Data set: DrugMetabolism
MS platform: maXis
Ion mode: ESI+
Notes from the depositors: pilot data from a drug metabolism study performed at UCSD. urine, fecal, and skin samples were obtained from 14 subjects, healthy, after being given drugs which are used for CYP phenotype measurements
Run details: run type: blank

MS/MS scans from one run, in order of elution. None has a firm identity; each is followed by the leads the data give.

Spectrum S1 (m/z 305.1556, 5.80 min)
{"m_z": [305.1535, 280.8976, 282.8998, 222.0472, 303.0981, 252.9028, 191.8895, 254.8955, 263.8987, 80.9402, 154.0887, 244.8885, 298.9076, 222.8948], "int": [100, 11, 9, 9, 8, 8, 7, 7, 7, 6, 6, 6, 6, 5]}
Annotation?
Ion formula probably C16H22ClN4+. A better scan would help confirm this.

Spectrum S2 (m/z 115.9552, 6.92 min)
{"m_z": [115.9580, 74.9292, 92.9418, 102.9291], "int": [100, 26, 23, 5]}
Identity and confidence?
Likely inorganic or metal-containing ion. A better scan would help confirm this. Confidence 0.78.

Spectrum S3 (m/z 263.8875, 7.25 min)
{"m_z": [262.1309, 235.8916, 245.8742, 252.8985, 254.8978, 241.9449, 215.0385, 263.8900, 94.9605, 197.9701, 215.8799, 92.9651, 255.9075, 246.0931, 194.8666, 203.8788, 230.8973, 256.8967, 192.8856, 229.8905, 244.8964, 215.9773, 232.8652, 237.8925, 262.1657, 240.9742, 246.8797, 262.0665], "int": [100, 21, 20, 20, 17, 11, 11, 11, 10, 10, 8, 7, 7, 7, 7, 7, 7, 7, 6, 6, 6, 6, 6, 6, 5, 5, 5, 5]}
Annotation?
Mass differences fit H2O to 245.8742, CO to 235.8916.
